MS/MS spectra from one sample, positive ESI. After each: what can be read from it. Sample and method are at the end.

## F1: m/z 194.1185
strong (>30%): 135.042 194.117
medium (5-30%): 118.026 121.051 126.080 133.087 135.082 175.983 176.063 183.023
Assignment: Tentative composition C11H16NO2+. This scan alone may not settle the call. Eluted at 3.6 min.

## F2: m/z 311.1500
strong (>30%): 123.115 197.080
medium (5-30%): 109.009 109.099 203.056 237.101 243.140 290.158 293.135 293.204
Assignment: Tentative composition C16H23O6+. This scan alone may not settle the call. Some main peaks are unassigned, so the spectrum may be mixed. Eluted at 3.9 min.

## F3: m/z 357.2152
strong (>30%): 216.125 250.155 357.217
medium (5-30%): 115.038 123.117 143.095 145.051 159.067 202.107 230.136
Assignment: Fragments with one fitting formula: 145.051 C7H5N4+, 123.117 C9H15+. Formula: undetermined. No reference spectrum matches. Eluted at 3.6 min.

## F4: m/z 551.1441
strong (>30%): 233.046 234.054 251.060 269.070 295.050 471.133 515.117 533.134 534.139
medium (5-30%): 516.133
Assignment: Mass differences fit H2O to 533.134. Formula: undetermined. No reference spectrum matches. Eluted at 3.5 min.

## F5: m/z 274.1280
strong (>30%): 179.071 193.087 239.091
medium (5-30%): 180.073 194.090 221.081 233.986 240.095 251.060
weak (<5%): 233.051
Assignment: Mass differences fit H2O + NH3 to 239.091. Tentative composition C12H20NO6+. This scan alone may not settle the call. Estimated probability 0.77. Eluted at 3.5 min.

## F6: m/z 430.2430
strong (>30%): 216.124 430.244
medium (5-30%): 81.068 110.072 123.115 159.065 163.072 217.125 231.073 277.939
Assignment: Tentative composition C21H36NO8+. This scan alone may not settle the call. Eluted at 3.6 min.

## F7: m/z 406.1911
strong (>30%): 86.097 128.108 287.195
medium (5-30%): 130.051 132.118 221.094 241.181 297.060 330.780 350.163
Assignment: Formula: undetermined. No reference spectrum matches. Eluted at 3.6 min.

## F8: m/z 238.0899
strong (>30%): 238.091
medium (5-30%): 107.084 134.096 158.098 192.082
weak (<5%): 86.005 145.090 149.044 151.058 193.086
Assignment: Tentative composition C12H16NO2S+. Eluted at 3.8 min.

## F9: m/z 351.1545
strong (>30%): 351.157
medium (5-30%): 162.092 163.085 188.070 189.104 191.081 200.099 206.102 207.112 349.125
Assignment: Tentative composition C17H23N2O6+. This scan alone may not settle the call. Eluted at 3.8 min.

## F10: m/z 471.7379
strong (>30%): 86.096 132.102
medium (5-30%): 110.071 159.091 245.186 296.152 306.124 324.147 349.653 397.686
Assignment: Fragments with one fitting formula: 159.091 C10H11N2+, 132.102 C6H14NO2+, 110.071 C5H8N3+, 86.096 C5H12N+. Formula: undetermined. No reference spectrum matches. Eluted at 3.7 min.

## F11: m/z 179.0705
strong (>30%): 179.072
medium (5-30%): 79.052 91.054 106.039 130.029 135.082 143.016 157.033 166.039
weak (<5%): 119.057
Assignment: Fragments with one fitting formula: 91.054 C7H7+. Formula: undetermined. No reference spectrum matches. Eluted at 3.5 min.

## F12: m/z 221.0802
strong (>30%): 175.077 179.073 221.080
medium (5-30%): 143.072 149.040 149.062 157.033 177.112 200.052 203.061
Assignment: Tentative composition C12H13O4+. This ion alone may not settle the call. Eluted at 3.5 min.

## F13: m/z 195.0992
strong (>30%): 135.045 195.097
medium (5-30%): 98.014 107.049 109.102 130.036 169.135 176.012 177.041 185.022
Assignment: Fragments with one fitting formula: 109.102 C8H13+. Formula: undetermined. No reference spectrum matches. Eluted at 3.8 min.

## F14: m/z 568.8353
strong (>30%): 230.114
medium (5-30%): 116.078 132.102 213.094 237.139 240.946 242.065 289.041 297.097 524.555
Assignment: Fragments with one fitting formula: 132.102 C6H14NO2+. Formula: undetermined. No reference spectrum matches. Eluted at 3.6 min.

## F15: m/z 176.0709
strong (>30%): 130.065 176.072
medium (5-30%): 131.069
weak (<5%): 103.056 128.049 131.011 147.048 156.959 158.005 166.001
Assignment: Mass differences fit CH2O2 to 130.065. Tentatively Indole-3-acetic acid, O=C(O)Cc1c[nH]c2ccccc12 (C10H9NO2, [M+H]+). Likely class: Indoles and derivatives. Estimated probability 0.53. Eluted at 3.7 min.
Chance of each structure for C10H9NO2 [M+H]+: Indole-3-acetic acid, O=C(O)Cc1c[nH]c2ccccc12 53%; none of these 47%

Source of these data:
Species: Homo sapiens
Acquired on: maXis 4G
Study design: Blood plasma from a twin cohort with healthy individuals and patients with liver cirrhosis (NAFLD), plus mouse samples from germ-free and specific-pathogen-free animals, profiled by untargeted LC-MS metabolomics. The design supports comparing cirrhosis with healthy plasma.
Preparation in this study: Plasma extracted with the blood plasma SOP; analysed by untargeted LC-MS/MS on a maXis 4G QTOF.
Clinical group: healthy
Material: blood plasma
Title: Nobel twin study blood plasma
